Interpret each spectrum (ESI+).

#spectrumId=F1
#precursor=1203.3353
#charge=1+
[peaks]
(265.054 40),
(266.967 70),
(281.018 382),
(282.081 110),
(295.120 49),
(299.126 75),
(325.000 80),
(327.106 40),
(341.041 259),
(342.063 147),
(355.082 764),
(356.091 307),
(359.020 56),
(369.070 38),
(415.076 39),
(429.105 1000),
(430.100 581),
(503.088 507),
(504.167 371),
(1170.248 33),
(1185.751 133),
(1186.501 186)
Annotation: Reads as siloxane background ion. This scan alone may not settle the call. Retention time: 25.7 min.

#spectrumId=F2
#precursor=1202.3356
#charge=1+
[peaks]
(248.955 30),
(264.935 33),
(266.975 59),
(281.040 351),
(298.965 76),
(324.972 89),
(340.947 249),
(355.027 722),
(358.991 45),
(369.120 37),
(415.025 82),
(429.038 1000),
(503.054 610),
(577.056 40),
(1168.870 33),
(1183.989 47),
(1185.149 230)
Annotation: Reads as siloxane background ion. This scan alone may not settle the call. Retention time: 25.8 min.

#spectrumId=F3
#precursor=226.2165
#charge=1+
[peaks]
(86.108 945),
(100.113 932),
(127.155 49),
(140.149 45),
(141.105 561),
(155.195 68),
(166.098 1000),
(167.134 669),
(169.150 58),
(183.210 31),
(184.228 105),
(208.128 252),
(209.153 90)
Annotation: Tentative composition C14H28NO+. This scan alone may not settle the call. Retention time: 25.9 min.

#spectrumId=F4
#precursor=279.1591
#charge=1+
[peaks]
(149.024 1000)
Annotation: Ion C16H23O4+, likely [M+H]+ of C16H22O4; structure open. Retention time: 25.9 min.
Peak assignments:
- m/z 149.024 C8H5O3+
Chance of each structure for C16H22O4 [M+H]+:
- Dibutyl phthalate, CCCCOC(=O)c1ccccc1C(=O)OCCCC 0.30
- Octyl hydrogen phthalate, CCCCCCCCOC(=O)c1ccccc1C(=O)O 0.07
- Diisobutyl phthalate, CC(C)COC(=O)c1ccccc1C(=O)OCC(C)C 0.06
- something else 0.57

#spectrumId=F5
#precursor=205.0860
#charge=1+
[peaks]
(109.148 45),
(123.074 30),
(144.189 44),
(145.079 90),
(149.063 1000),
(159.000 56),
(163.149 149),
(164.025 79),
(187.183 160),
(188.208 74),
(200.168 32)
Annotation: Tentative composition C12H13O3+. This scan alone may not settle the call. Much of the strong signal is not assigned to this ion. Retention time: 25.9 min.

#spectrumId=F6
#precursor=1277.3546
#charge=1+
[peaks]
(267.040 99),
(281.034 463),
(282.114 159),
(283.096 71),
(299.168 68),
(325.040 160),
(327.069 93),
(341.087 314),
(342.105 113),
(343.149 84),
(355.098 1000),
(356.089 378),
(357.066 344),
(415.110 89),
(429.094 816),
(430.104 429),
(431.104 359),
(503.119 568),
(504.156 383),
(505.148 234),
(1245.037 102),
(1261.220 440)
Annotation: Reads as siloxane background ion. This scan alone may not settle the call. Retention time: 26.0 min.

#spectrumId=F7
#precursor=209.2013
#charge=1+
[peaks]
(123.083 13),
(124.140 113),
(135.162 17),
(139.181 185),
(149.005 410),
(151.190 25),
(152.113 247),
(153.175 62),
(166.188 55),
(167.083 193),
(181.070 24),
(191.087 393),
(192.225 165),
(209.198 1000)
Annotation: Composition C13H25N2+; not identified further. This scan alone may not settle the call. Retention time: 26.1 min.

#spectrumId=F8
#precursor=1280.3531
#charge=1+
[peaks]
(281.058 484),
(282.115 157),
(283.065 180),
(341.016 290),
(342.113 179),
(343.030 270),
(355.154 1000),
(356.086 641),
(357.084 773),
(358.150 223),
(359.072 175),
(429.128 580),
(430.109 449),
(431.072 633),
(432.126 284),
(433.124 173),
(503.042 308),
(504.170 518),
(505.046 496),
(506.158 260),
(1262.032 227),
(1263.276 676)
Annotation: Reads as siloxane background ion. This scan alone may not settle the call. Retention time: 26.1 min.

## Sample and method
Source: Homo sapiens
Mass spectrometer: LTQ Velos ETD
Material: cerebrospinal fluid
Method: lipidomics LC-MS/MS positive mode
Clinical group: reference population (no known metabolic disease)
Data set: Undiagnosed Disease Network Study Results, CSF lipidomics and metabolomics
